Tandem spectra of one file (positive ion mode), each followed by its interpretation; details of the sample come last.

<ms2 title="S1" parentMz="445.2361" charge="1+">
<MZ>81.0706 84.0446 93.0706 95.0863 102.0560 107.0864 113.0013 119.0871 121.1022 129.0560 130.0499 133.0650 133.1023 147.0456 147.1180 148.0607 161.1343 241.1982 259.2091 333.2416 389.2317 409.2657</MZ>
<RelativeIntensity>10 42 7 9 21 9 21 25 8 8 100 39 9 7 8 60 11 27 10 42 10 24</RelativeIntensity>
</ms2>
Tentative composition C22H38O7P+. A better scan would help confirm this. Much of the strong signal is not assigned to this ion. RT = 4.3 min

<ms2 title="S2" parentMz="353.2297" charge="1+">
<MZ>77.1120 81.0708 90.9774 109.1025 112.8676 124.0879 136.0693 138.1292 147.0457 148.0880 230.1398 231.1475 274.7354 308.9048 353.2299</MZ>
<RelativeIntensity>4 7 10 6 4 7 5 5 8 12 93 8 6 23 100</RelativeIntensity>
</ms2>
Tentative composition C18H34NaO5+. The call may need more than this one scan. Much of the strong signal is not assigned to this ion. RT = 4.2 min

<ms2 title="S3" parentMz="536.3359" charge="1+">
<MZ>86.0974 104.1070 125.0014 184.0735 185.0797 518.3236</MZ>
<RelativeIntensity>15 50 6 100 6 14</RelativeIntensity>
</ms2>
Peaks explained: 518.3236 C26H49NO7P+, 184.0735 C5H15NO4P+, 104.1070 C5H14NO+, 86.0974 C5H12N+. A weak lead: LPC 18:2;O, C26H50NO8P, [M+H]+. RT = 4.3 min

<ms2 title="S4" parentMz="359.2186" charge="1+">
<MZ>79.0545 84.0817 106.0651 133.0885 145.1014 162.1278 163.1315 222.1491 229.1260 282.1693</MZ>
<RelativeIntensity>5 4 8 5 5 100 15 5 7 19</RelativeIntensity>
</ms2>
Tentative composition C20H32NaO4+. This ion alone may not settle the call. Much of the strong signal is not assigned to this ion. RT = 4.2 min

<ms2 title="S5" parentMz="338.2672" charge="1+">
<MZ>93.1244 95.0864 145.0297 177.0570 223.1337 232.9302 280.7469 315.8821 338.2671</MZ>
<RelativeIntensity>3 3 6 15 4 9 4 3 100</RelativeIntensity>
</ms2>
The ion is C18H37NNaO3+. This ion alone may not settle the call. RT = 4.2 min

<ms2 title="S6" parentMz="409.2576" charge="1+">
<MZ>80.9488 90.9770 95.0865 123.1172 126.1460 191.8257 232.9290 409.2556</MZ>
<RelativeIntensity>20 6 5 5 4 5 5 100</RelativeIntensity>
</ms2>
Tentative composition C23H37O6+. A better scan would help confirm this. RT = 4.3 min

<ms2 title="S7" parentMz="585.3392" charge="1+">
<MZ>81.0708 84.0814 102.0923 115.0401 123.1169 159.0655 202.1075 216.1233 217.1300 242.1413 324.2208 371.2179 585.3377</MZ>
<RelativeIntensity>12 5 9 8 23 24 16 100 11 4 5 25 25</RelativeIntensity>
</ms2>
Fragment formulas: 371.2179 C18H31N2O6+, 216.1233 C10H18NO4+, 202.1075 C9H16NO4+, 159.0655 C7H11O4+, 123.1169 C9H15+, 81.0708 C6H9+. Tentative composition C29H49N2O10+. RT = 4.3 min

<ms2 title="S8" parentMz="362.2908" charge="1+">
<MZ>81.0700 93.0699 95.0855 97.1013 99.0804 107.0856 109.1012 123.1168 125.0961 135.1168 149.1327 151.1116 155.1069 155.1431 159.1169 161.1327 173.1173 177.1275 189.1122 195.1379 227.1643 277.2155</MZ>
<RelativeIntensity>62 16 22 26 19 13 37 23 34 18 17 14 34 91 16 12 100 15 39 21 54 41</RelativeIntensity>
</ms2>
Main product ions: 277.2155 C18H29O2+, 173.1173 C9H17O3+, 155.1431 C10H19O+, 81.0700 C6H9+. A weak lead: FA 19:1;O3, C19H36O5, [M+NH4]+. RT = 4.3 min

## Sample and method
Organism or sample type: Zea mays with Bacillus subtilis
Mass spectrometer: Q-Exactive
Preparation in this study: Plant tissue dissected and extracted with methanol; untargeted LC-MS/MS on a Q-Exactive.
This injection: treatment: Bacillus subtilis inoculation; material: corn plant tissue; extract: methanol
Data set: Corn-Bacillus Interaction V
Repository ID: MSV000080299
